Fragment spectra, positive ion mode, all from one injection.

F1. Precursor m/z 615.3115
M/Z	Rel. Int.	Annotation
65.0387	0.041	C5H5+
70.0638	0.162	C4H8N+
72.0429	0.170
72.0799	0.250	C4H10N+
84.0442	0.049	C4H6NO+
86.0956	0.138	C5H12N+
92.0469	0.100	C4H7NNa+
100.0394	0.090	C4H6NO2+
120.0434	1.000	C7H6NO+
121.0468	0.067
132.1011	0.234	C6H14NO2+
150.0526	0.040	C6H9NNaO2+
175.0854	0.051	C10H11N2O+
203.0814	0.055
Interpretation: Best ion formula, uncertain: C33H44N4NaO6+. This spectrum alone may not be enough to confirm it. Eluted at 1.6 min.
Ranked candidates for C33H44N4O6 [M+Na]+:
- Urobilinogen, CCC1=C(C)C(Cc2[nH]c(Cc3[nH]c(CC4NC(=O)C(C)=C4CC)c(C)c3CCC(=O)O)c(CCC(=O)O)c2C)NC1=O: 0.35
- CCC1=C(C)C(Cc2[nH]c(Cc3[nH]c(CC4NC(=O)C(CC)=C4C)c(C)c3CCC(=O)O)c(CCC(=O)O)c2C)NC1=O: 0.06
- none of these: 0.59

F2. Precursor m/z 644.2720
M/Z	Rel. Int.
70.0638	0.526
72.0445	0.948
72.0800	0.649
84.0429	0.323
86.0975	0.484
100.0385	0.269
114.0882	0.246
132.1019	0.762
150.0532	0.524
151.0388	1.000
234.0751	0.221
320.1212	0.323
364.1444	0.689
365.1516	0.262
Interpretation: Low-mass fragments fit 86.0975 C5H12N+, 72.0800 C4H10N+, 72.0445 C3H6NO+, 70.0638 C4H8N+. Eluted at 1.6 min.

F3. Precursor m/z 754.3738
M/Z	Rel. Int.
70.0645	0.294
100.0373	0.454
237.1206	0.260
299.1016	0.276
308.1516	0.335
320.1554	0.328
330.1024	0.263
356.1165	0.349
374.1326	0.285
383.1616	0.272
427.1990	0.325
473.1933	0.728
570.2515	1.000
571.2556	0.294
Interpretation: Low-mass fragments fit 70.0645 C4H8N+. Eluted at 1.6 min.

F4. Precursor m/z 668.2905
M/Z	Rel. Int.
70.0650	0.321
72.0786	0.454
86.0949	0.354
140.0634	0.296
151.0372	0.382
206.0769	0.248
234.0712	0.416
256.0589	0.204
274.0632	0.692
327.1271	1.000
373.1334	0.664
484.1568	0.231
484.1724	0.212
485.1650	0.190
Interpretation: Low-mass fragments fit 86.0949 C5H12N+, 70.0650 C4H8N+. Formula candidates: C33H50NO9S2+ (score 0.14, explains 94%). Eluted at 1.6 min.

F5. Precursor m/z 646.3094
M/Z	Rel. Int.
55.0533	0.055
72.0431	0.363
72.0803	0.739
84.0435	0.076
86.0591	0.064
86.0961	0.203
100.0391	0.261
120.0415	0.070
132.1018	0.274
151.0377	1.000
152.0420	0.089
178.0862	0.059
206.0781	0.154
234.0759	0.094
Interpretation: Low-mass fragments fit 100.0391 C4H6NO2+, 86.0961 C5H12N+, 86.0591 C4H8NO+, 72.0803 C4H10N+, 72.0431 C3H6NO+, 55.0533 C4H7+. Eluted at 1.6 min.

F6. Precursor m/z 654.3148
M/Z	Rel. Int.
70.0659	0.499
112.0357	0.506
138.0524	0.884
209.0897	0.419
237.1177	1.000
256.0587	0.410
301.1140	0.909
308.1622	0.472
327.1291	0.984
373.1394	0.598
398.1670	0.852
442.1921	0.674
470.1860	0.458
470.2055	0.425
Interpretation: Low-mass fragments fit 70.0659 C4H8N+. Eluted at 1.7 min.

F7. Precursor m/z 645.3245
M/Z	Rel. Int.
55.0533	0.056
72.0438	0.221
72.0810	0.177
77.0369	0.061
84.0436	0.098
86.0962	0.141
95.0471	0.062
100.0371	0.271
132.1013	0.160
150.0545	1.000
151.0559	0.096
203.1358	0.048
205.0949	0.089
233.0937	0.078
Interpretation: Low-mass fragments fit 86.0962 C5H12N+, 72.0810 C4H10N+, 72.0438 C3H6NO+, 55.0533 C4H7+. Eluted at 1.7 min.

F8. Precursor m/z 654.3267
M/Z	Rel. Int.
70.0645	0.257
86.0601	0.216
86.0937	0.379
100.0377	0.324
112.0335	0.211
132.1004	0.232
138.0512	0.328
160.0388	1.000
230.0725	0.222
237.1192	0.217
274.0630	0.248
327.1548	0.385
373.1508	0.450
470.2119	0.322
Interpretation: Low-mass fragments fit 86.0601 C4H8NO+, 70.0645 C4H8N+. Formula candidates: C36H48NO10+ (score 0.09, explains 90%). Eluted at 1.7 min.

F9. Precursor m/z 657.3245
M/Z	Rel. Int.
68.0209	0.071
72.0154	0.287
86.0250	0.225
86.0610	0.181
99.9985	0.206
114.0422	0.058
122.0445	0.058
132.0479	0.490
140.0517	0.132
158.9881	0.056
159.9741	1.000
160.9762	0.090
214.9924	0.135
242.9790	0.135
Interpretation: Low-mass fragments fit 86.0610 C4H8NO+, 86.0250 C3H4NO2+. Eluted at 1.7 min.

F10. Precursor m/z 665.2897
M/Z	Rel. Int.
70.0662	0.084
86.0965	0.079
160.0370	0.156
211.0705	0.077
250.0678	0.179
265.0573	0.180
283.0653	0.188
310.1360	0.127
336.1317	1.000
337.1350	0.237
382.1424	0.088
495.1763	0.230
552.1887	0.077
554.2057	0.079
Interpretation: Low-mass fragments fit 86.0965 C5H12N+, 70.0662 C4H8N+. Eluted at 1.8 min.

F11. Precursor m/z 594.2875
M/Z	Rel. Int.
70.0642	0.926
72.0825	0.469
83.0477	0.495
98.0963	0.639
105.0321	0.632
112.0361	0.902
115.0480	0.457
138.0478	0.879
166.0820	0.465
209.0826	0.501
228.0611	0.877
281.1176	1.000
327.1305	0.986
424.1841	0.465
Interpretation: Low-mass fragments fit 98.0963 C6H12N+, 70.0642 C4H8N+. Eluted at 1.8 min.

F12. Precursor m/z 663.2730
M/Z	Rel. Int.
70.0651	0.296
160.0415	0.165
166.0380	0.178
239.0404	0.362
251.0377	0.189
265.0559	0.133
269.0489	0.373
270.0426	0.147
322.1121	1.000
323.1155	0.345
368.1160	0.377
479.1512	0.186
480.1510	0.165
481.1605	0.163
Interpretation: Low-mass fragments fit 70.0651 C4H8N+. Eluted at 1.8 min.

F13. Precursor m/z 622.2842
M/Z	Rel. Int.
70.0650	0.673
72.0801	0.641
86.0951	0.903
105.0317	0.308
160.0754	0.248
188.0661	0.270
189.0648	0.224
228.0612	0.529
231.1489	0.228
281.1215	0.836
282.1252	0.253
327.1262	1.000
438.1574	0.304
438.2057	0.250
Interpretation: Low-mass fragments fit 86.0951 C5H12N+, 72.0801 C4H10N+, 70.0650 C4H8N+. Eluted at 1.8 min.

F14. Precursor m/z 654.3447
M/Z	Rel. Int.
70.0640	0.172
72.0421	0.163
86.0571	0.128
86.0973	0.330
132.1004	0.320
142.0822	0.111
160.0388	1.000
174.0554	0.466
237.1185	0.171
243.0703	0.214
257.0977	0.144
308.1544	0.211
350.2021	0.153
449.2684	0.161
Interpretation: Low-mass fragments fit 86.0973 C5H12N+, 70.0640 C4H8N+. Eluted at 1.8 min.

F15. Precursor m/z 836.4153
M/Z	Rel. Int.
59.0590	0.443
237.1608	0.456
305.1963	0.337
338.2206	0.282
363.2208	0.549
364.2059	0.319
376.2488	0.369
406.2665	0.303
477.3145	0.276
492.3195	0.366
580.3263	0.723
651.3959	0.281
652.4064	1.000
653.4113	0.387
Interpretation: Low-mass fragments fit 59.0590 C2H7N2+. Eluted at 2.0 min.

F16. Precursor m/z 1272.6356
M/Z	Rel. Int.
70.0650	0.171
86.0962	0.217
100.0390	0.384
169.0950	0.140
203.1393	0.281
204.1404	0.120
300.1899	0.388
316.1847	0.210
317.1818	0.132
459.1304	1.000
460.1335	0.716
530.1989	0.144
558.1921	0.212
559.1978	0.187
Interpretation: Likely formula C62H86N12O17 ([M+H]+, ion C62H87N12O17+). Likely class: Peptidomimetics. What was isolated is the M+1 isotope of that ion. Eluted at 2.2 min.

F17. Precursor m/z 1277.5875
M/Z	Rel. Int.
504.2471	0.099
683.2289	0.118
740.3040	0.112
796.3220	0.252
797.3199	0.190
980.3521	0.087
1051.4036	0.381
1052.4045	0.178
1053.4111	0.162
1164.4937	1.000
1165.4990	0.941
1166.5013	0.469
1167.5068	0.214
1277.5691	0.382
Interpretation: Best ion formula, uncertain: C61H82N12NaO17+. Eluted at 2.2 min.

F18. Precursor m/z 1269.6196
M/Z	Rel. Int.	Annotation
70.0644	0.117	C4H8N+
86.0965	0.070	C5H12N+
100.0387	0.139	C4H6NO2+
169.0971	0.066
203.1380	0.148
282.1801	0.093
300.1916	0.358
376.0919	0.091
449.1407	0.080
459.1303	1.000
460.1328	0.290
530.2034	0.069
558.1959	0.179
559.1966	0.063
Interpretation: Best ion formula, uncertain: C60H86N12NaO17+. Another ion of the same compound would help confirm this. Eluted at 2.3 min.

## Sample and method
Source: Antarctic bacteria
Instrument: Agilent QTOF
Medium: IMA
Title: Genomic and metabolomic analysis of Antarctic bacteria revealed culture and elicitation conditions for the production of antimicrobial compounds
